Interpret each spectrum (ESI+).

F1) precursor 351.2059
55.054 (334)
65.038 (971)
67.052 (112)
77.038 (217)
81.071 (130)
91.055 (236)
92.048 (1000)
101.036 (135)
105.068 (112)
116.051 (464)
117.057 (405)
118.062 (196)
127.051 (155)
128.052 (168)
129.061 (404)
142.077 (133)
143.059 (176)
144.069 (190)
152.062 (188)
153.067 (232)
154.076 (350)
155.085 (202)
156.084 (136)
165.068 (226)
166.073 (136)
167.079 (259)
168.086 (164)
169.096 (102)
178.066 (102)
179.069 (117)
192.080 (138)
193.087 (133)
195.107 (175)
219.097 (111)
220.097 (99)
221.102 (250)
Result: Tentative composition C22H27N2O2+. Estimated probability 0.60. RT = 106 s.
Structure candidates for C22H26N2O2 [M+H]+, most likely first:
Cc1cccc(C(=O)N2CCC(O)(c3ccccc3)C3CCCCC32)n1: 4%
CC=CCC(C(=O)O)C1CCN(Cc2cccnc2)C1c1ccccc1: 4%
O=C(O)CCC=CCC1CCN(Cc2cccnc2)C1c1ccccc1: 3%
not listed: 89%
Peak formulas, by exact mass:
192.080 C14H10N+ (loss of C8H17NO2)
169.096 C8H13N2O2+ (loss of C14H14)
165.068 C13H9+ (loss of C9H18N2O2)
155.085 C12H11+ (loss of C10H16N2O2)
143.059 C9H7N2+
127.051 C5H7N2O2+
116.051 C8H6N+
92.048 C6H6N+
91.055 C7H7+
77.038 C6H5+
65.038 C5H5+
55.054 C4H7+

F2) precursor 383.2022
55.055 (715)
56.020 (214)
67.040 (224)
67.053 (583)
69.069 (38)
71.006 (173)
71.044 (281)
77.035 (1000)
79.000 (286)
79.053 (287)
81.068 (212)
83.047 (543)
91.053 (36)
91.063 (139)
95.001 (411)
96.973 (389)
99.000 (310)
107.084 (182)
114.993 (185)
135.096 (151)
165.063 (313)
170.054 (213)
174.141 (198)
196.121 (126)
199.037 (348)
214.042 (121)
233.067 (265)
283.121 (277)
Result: Fragments with one fitting formula: 170.054 C6H8N3O3+, 55.055 C4H7+. RT = 107 s

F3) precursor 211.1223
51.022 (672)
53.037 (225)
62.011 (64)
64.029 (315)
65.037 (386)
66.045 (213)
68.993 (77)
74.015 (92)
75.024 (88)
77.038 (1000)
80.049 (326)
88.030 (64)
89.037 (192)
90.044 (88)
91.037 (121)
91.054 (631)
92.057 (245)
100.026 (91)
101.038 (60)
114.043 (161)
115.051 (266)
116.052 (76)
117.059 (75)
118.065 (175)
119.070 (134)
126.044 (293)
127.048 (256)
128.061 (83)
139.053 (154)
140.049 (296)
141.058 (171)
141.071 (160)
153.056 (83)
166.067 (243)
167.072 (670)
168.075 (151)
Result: Ion C14H15N2+, likely [M+H]+ of C14H14N2; structure open. Estimated probability 0.86. RT = 108 s.
Structure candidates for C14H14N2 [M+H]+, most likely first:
N,N-diphenylaziridin-1-amine, c1ccc(N(c2ccccc2)N2CC2)cc1: 7%
2-ethenyl-1,1-diphenylhydrazine, C=CNN(c1ccccc1)c1ccccc1: 5%
not listed: 88%
Peak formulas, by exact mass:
140.049 C10H6N+ (loss of C4H9N)
139.053 C11H7+ (loss of C3H8N2)
118.065 C8H8N+ (loss of C6H7N)
101.038 C8H5+ (loss of C6H10N2)
91.054 C7H7+ (loss of C7H8N2)
80.049 C5H6N+ (loss of C9H9N)
77.038 C6H5+ (loss of C8H10N2)
65.037 C5H5+ (loss of C9H10N2)
53.037 C4H5+ (loss of C10H10N2)
51.022 C4H3+ (loss of C10H12N2)

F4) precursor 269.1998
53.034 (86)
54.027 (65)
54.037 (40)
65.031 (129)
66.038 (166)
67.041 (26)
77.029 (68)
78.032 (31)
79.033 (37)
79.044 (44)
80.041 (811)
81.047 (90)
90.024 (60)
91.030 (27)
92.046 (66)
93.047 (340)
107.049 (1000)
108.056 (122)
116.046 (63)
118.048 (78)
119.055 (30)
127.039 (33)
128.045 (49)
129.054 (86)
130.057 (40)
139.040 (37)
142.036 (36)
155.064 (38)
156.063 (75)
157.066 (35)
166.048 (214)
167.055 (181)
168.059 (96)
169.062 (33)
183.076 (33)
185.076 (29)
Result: The ion is C18H25N2+. This scan alone may not settle the call. Some main peaks are unassigned, so the spectrum may be mixed. RT = 108 s

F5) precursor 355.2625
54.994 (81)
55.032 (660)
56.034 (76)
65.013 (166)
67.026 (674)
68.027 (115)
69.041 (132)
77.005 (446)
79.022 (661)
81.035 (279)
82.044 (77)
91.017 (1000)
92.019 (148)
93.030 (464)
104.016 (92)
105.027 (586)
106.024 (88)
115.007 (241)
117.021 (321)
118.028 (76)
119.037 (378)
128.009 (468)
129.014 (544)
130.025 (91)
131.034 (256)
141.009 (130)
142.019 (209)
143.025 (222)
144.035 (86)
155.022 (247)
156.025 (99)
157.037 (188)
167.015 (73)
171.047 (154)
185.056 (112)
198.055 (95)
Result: Tentative composition C24H35O2+. Another ion of the same compound would help confirm this. Some main peaks are unassigned, so the spectrum may be mixed. RT = 112 s

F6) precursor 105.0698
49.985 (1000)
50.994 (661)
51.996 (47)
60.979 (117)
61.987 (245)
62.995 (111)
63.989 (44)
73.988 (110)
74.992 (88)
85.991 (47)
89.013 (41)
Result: Tentative composition C8H9+. Some main peaks are unassigned, so the spectrum may be mixed. RT = 115 s

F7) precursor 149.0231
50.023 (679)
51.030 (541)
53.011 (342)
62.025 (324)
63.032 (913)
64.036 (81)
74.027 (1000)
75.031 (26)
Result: Tentative composition C8H5O3+. Some main peaks are unassigned, so the spectrum may be mixed. RT = 120 s

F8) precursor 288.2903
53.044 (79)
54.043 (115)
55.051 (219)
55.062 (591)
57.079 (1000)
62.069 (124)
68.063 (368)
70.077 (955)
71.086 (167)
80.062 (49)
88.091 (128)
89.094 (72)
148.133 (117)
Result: The ion is C17H38NO2+. This scan alone may not settle the call. Some main peaks are unassigned, so the spectrum may be mixed. RT = 121 s

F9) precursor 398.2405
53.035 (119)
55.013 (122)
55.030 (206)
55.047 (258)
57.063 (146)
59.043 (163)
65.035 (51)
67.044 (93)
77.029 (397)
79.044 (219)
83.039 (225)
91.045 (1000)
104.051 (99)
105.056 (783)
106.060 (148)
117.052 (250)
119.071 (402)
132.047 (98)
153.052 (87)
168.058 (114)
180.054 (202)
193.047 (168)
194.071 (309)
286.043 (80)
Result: Tentative composition C21H33N3NaO3+. Another ion of the same compound would help confirm this. RT = 125 s

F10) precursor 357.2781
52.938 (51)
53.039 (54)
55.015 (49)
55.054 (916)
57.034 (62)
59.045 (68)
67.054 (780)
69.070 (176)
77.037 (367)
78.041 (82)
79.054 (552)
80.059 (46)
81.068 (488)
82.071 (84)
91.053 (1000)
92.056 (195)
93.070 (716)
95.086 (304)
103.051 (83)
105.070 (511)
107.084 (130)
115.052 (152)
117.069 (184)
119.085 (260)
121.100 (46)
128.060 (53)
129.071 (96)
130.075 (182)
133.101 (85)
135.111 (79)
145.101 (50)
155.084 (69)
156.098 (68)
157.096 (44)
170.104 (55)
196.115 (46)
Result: Tentative composition C24H37O2+. Estimated probability 0.56. RT = 130 s.
Peak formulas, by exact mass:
155.084 C12H11+
145.101 C11H13+
133.101 C10H13+
129.071 C10H9+
121.100 C9H13+
119.085 C9H11+
117.069 C9H9+
107.084 C8H11+
105.070 C8H9+
95.086 C7H11+
93.070 C7H9+
91.053 C7H7+
81.068 C6H9+
79.054 C6H7+
69.070 C5H9+
67.054 C5H7+
57.034 C3H5O+
55.054 C4H7+
53.039 C4H5+

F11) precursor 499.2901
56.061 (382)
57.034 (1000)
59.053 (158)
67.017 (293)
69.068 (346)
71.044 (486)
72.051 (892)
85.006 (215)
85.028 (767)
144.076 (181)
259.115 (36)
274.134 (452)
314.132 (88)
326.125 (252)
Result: The ion is C24H44NaO9+. Another ion of the same compound would help confirm this. RT = 132 s

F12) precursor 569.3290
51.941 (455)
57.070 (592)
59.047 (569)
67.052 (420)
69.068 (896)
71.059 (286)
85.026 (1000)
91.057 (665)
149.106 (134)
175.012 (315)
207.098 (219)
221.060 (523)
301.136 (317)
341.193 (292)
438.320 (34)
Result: Fragments with one fitting formula: 71.059 C3H7N2+, 59.047 C3H7O+, 57.070 C4H9+. RT = 133 s

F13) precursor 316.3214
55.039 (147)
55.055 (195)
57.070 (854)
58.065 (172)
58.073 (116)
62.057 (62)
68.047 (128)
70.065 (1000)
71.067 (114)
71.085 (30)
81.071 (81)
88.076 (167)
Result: Tentatively 2-[2-hydroxyethyl(pentadecyl)amino]ethanol, CCCCCCCCCCCCCCCN(CCO)CCO or a related isomer (C19H41NO2, [M+H]+). Class: Organonitrogen compounds. Estimated probability 0.55. RT = 136 s.
Structure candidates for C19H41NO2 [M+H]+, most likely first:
2-[2-hydroxyethyl(pentadecyl)amino]ethanol, CCCCCCCCCCCCCCCN(CCO)CCO: 55%
not listed: 45%
Peak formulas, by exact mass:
88.076 C4H10NO+
81.071 C6H9+
70.065 C4H8N+
58.065 C3H8N+
57.070 C4H9+
55.055 C4H7+

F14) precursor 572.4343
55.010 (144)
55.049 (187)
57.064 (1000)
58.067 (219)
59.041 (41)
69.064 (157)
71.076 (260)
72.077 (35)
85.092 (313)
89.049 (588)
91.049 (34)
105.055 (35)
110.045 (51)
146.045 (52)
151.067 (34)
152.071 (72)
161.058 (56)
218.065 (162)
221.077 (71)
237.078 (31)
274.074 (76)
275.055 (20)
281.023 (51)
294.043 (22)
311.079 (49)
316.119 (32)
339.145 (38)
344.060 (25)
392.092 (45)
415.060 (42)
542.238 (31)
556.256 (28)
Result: The ion is C28H62NO10+. This scan alone may not settle the call. Some main peaks are unassigned, so the spectrum may be mixed. RT = 138 s

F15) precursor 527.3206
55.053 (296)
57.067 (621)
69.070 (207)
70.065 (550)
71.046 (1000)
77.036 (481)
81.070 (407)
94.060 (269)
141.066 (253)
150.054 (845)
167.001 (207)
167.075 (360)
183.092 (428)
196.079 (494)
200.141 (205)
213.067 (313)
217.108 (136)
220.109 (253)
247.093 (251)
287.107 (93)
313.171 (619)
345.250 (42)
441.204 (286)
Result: Fragments with one fitting formula: 81.070 C6H9+, 70.065 C4H8N+, 69.070 C5H9+, 55.053 C4H7+. Often a marker: 70.065 (proline immonium); isomers are possible. RT = 148 s

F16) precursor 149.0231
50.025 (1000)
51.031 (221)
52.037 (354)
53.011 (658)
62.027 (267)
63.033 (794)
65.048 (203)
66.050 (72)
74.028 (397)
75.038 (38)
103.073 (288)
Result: Tentative composition C8H5O3+. Some main peaks are unassigned, so the spectrum may be mixed. RT = 149 s

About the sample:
Organism: Antarctic bacteria
Instrument: Agilent QTOF
Preparation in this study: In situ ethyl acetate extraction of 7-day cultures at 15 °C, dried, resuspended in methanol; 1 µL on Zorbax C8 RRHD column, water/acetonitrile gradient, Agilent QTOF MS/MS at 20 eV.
This injection: medium: CGA
Project: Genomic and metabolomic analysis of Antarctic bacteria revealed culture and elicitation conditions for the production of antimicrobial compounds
